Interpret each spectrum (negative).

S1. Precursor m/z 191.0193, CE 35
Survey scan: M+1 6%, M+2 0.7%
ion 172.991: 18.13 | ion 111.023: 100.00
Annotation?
Best ion formula, uncertain: C6H7O7-. A better scan would help confirm this. Some main peaks are unassigned, so the spectrum may be mixed. Eluted at 558 s.

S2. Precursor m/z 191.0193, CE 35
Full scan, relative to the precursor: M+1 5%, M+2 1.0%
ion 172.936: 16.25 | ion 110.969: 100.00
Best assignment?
Best ion formula, uncertain: C6H7O7-. A better scan would help confirm this. Some main peaks are unassigned, so the spectrum may be mixed. Eluted at 560 s.

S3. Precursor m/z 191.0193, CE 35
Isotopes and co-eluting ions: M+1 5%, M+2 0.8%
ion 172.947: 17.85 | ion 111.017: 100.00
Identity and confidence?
Likely inorganic or metal-containing ion. A better scan would help confirm this. (p = 0.78). Eluted at 561 s.

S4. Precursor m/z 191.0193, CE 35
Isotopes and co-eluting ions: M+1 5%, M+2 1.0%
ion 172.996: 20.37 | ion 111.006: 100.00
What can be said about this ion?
Best ion formula, uncertain: C6H7O7-. Some main peaks are unassigned, so the spectrum may be mixed. Eluted at 564 s.

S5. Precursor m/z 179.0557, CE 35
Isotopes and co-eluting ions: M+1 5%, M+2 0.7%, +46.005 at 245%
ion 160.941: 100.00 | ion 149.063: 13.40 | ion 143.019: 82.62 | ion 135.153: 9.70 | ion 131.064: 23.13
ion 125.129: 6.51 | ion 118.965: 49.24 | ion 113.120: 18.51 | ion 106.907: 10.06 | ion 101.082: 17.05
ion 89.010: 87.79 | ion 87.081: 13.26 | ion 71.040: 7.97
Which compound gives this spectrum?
Best ion formula, uncertain: C6H11O6-. Another ion of the same compound would help confirm this. Some main peaks are unassigned, so the spectrum may be mixed. Eluted at 565 s.

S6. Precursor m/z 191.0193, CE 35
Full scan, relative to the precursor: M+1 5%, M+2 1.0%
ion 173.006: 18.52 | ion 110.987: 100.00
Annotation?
The ion is C6H7O7-. A better scan would help confirm this. Some main peaks are unassigned, so the spectrum may be mixed. Eluted at 565 s.

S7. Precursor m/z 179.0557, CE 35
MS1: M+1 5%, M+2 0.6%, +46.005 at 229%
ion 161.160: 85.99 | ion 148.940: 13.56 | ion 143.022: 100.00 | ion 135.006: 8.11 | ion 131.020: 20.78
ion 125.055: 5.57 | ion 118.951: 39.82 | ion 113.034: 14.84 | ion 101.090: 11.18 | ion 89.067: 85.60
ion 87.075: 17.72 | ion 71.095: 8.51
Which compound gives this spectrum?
Best ion formula, uncertain: C6H11O6-. Another ion of the same compound would help confirm this. Some main peaks are unassigned, so the spectrum may be mixed. Eluted at 566 s.

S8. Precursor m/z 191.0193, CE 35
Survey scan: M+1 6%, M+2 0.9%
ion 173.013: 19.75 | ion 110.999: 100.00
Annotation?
The ion is C6H7O7-. A better scan would help confirm this. Some main peaks are unassigned, so the spectrum may be mixed. Eluted at 567 s.

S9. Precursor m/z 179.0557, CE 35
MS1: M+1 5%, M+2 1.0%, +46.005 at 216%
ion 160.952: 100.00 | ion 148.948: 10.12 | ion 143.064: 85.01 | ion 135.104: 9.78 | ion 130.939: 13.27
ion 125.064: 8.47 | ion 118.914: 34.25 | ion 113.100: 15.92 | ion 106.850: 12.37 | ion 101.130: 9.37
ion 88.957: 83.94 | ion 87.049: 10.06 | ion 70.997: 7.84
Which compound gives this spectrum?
Best ion formula, uncertain: C6H11O6-. Another ion of the same compound would help confirm this. Some main peaks are unassigned, so the spectrum may be mixed. Eluted at 568 s.

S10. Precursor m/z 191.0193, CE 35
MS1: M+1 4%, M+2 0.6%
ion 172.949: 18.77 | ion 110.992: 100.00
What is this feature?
C6H7O7-; most likely C6H8O7 as [M-H]-. No structure assigned. A better scan would help confirm this. (p = 0.74). Eluted at 569 s.
Chance of each structure for C6H8O7 [M-H]-: Citric acid, O=C(O)CC(O)(CC(=O)O)C(=O)O, p=0.29; Isocitric acid, O=C(O)CC(C(=O)O)C(O)C(=O)O, p=0.03; 2-(dioxiran-3-ylmethyl)-2-hydroxybutanedioic acid, O=C(O)CC(O)(CC1OO1)C(=O)O, p=0.03; not listed, p=0.65

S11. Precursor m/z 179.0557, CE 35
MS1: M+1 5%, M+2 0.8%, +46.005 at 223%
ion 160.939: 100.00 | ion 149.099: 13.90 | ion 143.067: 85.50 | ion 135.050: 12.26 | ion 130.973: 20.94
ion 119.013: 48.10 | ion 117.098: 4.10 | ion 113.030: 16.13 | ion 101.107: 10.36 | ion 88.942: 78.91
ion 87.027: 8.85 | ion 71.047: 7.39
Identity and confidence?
Best ion formula, uncertain: C6H11O6-. Another ion of the same compound would help confirm this. Some main peaks are unassigned, so the spectrum may be mixed. Eluted at 570 s.

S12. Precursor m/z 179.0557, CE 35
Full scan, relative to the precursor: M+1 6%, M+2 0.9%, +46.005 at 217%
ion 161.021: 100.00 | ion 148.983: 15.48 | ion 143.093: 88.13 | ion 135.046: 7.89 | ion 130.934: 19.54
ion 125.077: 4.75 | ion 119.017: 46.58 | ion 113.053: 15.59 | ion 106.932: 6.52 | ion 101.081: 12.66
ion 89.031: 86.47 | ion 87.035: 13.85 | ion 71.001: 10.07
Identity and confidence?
Best ion formula, uncertain: C6H11O6-. Another ion of the same compound would help confirm this. Some main peaks are unassigned, so the spectrum may be mixed. Eluted at 574 s.

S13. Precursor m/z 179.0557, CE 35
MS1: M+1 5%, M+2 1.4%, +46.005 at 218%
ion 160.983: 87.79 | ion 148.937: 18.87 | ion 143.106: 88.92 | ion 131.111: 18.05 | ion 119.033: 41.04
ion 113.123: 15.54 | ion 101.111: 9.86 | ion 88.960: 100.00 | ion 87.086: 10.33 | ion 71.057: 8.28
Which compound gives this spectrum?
Best ion formula, uncertain: C6H11O6-. Another ion of the same compound would help confirm this. Some main peaks are unassigned, so the spectrum may be mixed. Eluted at 577 s.

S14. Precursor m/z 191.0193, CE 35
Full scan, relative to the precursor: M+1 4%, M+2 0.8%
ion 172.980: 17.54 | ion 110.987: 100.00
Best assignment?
The ion is C6H7O7-. A better scan would help confirm this. Some main peaks are unassigned, so the spectrum may be mixed. Eluted at 578 s.

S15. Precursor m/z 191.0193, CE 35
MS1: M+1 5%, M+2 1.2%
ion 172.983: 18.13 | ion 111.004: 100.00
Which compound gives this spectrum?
Best ion formula, uncertain: C6H7O7-. Some main peaks are unassigned, so the spectrum may be mixed. Eluted at 579 s.

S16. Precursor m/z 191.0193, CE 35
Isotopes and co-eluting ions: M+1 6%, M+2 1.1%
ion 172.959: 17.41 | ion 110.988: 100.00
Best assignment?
The ion is C6H7O7-. A better scan would help confirm this. Some main peaks are unassigned, so the spectrum may be mixed. Eluted at 580 s.

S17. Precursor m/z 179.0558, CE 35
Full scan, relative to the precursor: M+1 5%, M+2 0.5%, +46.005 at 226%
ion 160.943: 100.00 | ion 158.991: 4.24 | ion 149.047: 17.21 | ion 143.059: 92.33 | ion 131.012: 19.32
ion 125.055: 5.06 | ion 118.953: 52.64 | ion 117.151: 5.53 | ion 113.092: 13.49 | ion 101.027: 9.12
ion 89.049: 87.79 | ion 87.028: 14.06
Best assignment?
The ion is C6H11O6-. Another ion of the same compound would help confirm this. Some main peaks are unassigned, so the spectrum may be mixed. Eluted at 581 s.

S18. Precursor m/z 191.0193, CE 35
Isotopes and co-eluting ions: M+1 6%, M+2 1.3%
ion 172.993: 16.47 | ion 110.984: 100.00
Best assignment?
Likely inorganic or metal-containing ion. (p = 0.80). Eluted at 582 s.

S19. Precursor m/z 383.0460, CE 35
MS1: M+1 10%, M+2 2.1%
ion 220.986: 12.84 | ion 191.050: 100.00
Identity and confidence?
Best ion formula, uncertain: C12H15O14-. Another ion of the same compound would help confirm this. Some main peaks are unassigned, so the spectrum may be mixed. Eluted at 584 s.

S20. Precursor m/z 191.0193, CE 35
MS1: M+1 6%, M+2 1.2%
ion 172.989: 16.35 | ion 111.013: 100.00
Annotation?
Best ion formula, uncertain: C6H7O7-. Some main peaks are unassigned, so the spectrum may be mixed. Eluted at 585 s.

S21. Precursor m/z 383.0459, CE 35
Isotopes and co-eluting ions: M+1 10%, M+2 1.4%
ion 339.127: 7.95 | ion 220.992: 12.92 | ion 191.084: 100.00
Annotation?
Losses from the precursor: C6H10O5 to 220.992. Best ion formula, uncertain: C12H15O14-. Another ion of the same compound would help confirm this. Some main peaks are unassigned, so the spectrum may be mixed. Eluted at 586 s.

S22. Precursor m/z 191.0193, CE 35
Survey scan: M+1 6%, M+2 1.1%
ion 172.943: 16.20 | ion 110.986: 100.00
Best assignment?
The ion is C6H7O7-. A better scan would help confirm this. Some main peaks are unassigned, so the spectrum may be mixed. Eluted at 587 s.

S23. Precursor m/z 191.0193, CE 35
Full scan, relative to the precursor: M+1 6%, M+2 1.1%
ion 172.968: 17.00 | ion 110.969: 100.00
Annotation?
Likely inorganic or metal-containing ion. (p = 0.65). Eluted at 589 s.

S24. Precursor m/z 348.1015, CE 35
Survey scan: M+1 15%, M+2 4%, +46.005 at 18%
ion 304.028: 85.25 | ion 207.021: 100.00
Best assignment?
[M-H]- of C16H19N3O4S; a weak lead is Ampicillin, CC1(C)SC2C(NC(=O)C(N)c3ccccc3)C(=O)N2C1C(=O)O or something close to it. A better scan would help confirm this. (p = 0.56). Eluted at 590 s.
Chance of each structure for C16H19N3O4S [M-H]-: Ampicillin, CC1(C)SC2C(NC(=O)C(N)c3ccccc3)C(=O)N2C1C(=O)O, p=0.56; CC1(C)SC2CN(NC(=O)Cc3ccccc3)C(=O)N2C1C(=O)O, p=0.03; CC1(C(=O)O)CSC2C(NC(=O)C(N)c3ccccc3)C(=O)N2C1, p=0.03; not listed, p=0.38

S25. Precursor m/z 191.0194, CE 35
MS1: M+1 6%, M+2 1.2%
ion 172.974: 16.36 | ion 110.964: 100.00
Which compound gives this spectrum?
Best ion formula, uncertain: C6H7O7-. A better scan would help confirm this. Some main peaks are unassigned, so the spectrum may be mixed. Eluted at 591 s.

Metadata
Listed for the study as a whole: Jatropha curcas, blank sample
MS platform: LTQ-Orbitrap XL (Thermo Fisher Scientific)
Sample metadata: tissue: fruit; organism: Jatropha curcas; dev stage: stage 3; isolate: KDRI2022_SE15_JC0003
Dataset: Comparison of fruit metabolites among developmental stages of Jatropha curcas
